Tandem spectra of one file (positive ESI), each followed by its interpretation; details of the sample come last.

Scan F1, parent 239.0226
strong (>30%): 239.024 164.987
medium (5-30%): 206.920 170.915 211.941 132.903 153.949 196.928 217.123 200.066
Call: Reads as inorganic or metal-containing ion. Eluted at 2.7 min.

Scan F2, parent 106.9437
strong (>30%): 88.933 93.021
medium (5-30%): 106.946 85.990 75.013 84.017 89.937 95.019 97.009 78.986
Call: Reads as inorganic or metal-containing ion. Eluted at 2.7 min.

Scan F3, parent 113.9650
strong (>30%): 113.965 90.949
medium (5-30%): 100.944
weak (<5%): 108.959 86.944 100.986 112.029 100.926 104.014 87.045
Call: Likely iron adduct ion: FeC2H4NO+. Eluted at 2.9 min.

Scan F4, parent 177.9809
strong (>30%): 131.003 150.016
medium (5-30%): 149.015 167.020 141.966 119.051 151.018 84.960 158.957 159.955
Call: Not annotated. Eluted at 2.9 min.

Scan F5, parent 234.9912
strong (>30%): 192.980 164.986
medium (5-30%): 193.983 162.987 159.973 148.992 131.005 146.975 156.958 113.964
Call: Reads as inorganic or metal-containing ion. Eluted at 2.9 min.

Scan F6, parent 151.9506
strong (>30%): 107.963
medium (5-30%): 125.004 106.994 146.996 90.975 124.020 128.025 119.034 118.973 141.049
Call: Precursor loses CO2 to 107.963. Eluted at 2.9 min.

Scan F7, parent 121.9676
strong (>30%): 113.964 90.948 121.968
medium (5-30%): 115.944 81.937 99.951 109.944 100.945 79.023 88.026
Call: Reads as inorganic or metal-containing ion. Eluted at 3.0 min.

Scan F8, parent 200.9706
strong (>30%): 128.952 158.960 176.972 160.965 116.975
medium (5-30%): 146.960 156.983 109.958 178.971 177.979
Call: Reads as inorganic or metal-containing ion. Eluted at 3.1 min.

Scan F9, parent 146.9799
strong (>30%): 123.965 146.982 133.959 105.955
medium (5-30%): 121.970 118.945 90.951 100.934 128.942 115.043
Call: Reads as inorganic or metal-containing ion. Eluted at 3.1 min.

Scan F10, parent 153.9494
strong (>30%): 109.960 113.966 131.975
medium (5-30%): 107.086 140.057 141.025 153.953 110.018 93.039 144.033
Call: Precursor loses CO2 to 109.960. Eluted at 3.2 min.

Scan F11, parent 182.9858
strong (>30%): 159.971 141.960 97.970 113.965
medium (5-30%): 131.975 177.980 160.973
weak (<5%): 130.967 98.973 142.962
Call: Reads as inorganic or metal-containing ion. Eluted at 3.2 min.

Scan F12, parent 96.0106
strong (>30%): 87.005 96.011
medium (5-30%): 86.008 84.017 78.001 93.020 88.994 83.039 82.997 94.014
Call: Precursor loses H2O to 78.001. Eluted at 3.5 min.

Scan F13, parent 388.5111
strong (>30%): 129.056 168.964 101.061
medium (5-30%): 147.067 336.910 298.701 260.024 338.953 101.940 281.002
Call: No annotation. Eluted at 3.5 min.

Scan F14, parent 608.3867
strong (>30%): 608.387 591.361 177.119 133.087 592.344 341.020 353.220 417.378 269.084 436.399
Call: Tentative composition C26H58NO14+. Eluted at 3.6 min.

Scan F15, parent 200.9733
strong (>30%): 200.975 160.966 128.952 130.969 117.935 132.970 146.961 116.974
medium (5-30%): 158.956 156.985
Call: Reads as inorganic or metal-containing ion. Eluted at 3.6 min.

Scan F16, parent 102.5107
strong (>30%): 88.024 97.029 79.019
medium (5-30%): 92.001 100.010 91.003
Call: Unknown. Eluted at 3.7 min.

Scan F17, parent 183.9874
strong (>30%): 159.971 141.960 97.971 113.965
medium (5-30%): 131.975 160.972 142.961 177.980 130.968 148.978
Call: Reads as inorganic or metal-containing ion. Eluted at 3.7 min.

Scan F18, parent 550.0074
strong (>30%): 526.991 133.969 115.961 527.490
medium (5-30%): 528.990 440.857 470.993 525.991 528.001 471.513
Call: Reads as inorganic or metal-containing ion. Eluted at 3.8 min.

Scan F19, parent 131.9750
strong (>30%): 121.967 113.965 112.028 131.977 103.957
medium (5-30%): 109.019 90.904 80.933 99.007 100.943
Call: Reads as inorganic or metal-containing ion. Eluted at 3.9 min.

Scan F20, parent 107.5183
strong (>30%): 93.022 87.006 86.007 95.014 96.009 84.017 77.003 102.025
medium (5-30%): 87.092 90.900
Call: Unassigned. Eluted at 4.1 min.

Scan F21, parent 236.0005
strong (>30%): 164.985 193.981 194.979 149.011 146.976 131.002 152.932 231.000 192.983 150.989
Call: Not annotated. Eluted at 4.2 min.

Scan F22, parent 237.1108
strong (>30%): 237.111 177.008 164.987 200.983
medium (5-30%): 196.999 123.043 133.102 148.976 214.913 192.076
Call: No annotation. Eluted at 4.2 min.

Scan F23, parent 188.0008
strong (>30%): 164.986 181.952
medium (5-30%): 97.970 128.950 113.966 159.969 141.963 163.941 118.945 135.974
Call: Reads as inorganic or metal-containing ion. Eluted at 4.3 min.

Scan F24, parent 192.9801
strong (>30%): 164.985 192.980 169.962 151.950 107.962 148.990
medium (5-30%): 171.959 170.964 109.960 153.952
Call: Reads as inorganic or metal-containing ion. Eluted at 4.3 min.

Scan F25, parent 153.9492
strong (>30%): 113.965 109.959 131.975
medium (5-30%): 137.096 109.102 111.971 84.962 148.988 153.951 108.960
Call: Reads as inorganic or metal-containing ion. Eluted at 4.4 min.

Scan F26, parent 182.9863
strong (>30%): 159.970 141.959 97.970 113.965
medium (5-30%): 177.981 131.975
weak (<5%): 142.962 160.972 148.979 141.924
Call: Reads as inorganic or metal-containing ion. Eluted at 4.4 min.

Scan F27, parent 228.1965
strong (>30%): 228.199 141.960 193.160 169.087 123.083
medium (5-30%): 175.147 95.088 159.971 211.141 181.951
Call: Tentative composition C13H26NO2+. Some main peaks are unassigned, so the spectrum may be mixed. Eluted at 4.4 min.

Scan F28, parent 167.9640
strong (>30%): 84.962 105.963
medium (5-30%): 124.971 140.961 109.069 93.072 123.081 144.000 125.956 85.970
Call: Precursor loses C2H2O to 125.956. Eluted at 4.6 min.

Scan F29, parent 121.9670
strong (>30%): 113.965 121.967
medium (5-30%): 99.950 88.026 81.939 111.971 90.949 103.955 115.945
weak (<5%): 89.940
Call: Reads as inorganic or metal-containing ion. Eluted at 4.7 min.

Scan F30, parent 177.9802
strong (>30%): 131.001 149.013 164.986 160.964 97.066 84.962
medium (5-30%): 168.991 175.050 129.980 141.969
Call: Unknown. Eluted at 4.7 min.

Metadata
Acquired on: maXis 4G
Sample: run type: blank
Project: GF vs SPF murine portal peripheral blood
Tags: blood, mouse, bile acids, portal, peripheral, SPF
